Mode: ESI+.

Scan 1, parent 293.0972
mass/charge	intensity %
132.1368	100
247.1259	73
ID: Tentative composition C10H17N2O8+. This ion alone may not settle the call. Much of the strong signal is not assigned to this ion. It comes off at 213 s.

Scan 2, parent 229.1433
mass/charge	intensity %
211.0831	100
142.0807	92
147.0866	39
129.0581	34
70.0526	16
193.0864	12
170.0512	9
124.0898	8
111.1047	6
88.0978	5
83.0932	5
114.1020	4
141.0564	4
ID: Tentative composition C12H21O4+. This scan alone may not settle the call. Much of the strong signal is not assigned to this ion. It comes off at 213 s.

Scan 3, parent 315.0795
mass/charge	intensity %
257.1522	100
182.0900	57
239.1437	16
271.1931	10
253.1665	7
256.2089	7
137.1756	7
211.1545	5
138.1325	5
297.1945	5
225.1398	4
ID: Tentative composition C10H16N2NaO8+. This scan alone may not settle the call. Much of the strong signal is not assigned to this ion. It comes off at 214 s.

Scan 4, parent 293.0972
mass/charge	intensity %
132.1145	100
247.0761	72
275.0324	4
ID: [M+H]+ of C10H16N2O8, probably EDTA, O=C(O)CN(CCN(CC(=O)O)CC(=O)O)CC(=O)O. This ion alone may not settle the call. Confidence 0.74. It comes off at 214 s.

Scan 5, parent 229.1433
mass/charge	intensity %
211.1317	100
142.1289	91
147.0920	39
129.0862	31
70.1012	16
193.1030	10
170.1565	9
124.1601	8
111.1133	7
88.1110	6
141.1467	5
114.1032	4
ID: The ion is C12H21O4+. This scan alone may not settle the call. Much of the strong signal is not assigned to this ion. It comes off at 214 s.

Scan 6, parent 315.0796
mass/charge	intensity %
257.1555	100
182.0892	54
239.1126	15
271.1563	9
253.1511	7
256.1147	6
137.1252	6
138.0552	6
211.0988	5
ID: Tentative composition C10H16N2NaO8+. This scan alone may not settle the call. Much of the strong signal is not assigned to this ion. It comes off at 215 s.

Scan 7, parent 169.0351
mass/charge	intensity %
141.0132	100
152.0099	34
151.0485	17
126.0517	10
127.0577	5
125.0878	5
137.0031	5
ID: Tentative composition C5H5N4O3+. This scan alone may not settle the call. Much of the strong signal is not assigned to this ion. It comes off at 215 s.

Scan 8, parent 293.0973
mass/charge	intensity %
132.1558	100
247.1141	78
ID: Likely metal adduct ion. This scan alone may not settle the call. Confidence 0.80. It comes off at 215 s.

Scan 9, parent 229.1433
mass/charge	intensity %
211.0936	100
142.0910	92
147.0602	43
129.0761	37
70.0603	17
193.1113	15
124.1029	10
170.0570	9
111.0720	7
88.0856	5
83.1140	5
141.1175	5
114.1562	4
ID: The ion is C12H21O4+. This scan alone may not settle the call. Much of the strong signal is not assigned to this ion. It comes off at 215 s.

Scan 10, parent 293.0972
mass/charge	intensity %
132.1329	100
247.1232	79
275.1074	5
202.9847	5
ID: Tentative composition C10H17N2O8+. This ion alone may not settle the call. Much of the strong signal is not assigned to this ion. It comes off at 216 s.

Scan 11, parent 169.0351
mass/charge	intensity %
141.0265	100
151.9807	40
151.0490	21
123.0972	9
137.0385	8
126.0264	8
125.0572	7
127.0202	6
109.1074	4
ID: Tentative composition C5H5N4O3+. This scan alone may not settle the call. Much of the strong signal is not assigned to this ion. It comes off at 216 s.

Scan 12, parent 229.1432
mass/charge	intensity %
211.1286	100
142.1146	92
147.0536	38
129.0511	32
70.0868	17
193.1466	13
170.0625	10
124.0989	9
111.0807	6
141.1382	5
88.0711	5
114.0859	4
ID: The ion is C12H21O4+. This scan alone may not settle the call. Much of the strong signal is not assigned to this ion. It comes off at 216 s.

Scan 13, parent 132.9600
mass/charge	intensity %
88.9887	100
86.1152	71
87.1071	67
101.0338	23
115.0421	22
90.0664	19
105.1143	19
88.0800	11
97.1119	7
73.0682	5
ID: Likely inorganic or metal-containing ion. This scan alone may not settle the call. Confidence 0.78. It comes off at 216 s.

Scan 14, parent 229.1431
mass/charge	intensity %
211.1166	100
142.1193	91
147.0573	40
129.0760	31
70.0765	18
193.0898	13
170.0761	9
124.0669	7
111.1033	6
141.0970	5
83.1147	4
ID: The ion is C12H21O4+. This scan alone may not settle the call. Much of the strong signal is not assigned to this ion. It comes off at 217 s.

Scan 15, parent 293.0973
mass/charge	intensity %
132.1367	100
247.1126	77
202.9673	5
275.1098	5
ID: Likely metal adduct ion. This scan alone may not settle the call. Confidence 0.81. It comes off at 218 s.

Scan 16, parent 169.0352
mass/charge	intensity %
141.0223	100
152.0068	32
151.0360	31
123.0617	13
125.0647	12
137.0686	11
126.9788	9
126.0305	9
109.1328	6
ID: Tentative composition C5H5N4O3+. This scan alone may not settle the call. Much of the strong signal is not assigned to this ion. It comes off at 218 s.

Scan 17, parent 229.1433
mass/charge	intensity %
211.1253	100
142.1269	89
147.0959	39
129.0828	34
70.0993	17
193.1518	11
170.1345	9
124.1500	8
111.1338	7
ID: Tentative composition C12H21O4+. This scan alone may not settle the call. Much of the strong signal is not assigned to this ion. It comes off at 218 s.

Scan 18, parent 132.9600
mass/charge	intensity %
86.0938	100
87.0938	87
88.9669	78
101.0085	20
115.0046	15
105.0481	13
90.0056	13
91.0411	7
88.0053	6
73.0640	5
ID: Likely inorganic or metal-containing ion. This scan alone may not settle the call. Confidence 0.78. It comes off at 219 s.

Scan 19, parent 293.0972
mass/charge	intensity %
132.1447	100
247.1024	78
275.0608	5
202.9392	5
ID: Tentative composition C10H17N2O8+. This ion alone may not settle the call. Much of the strong signal is not assigned to this ion. It comes off at 219 s.

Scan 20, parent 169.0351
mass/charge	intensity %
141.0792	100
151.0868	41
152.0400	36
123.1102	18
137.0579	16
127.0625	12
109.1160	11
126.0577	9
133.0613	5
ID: Tentative composition C5H5N4O3+. This scan alone may not settle the call. Much of the strong signal is not assigned to this ion. It comes off at 219 s.

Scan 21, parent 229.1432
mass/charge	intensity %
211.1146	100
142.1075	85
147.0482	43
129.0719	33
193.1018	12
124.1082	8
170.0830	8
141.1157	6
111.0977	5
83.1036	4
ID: The ion is C12H21O4+. This scan alone may not settle the call. Much of the strong signal is not assigned to this ion. It comes off at 219 s.

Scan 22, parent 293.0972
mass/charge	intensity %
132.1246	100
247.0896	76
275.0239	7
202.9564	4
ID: Tentative composition C10H17N2O8+. This ion alone may not settle the call. It comes off at 220 s.

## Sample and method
Source: Homo sapiens
Instrument: LTQ Orbitrap Velos (Thermo Scientific)
Run details: material: maternal plasma
Project: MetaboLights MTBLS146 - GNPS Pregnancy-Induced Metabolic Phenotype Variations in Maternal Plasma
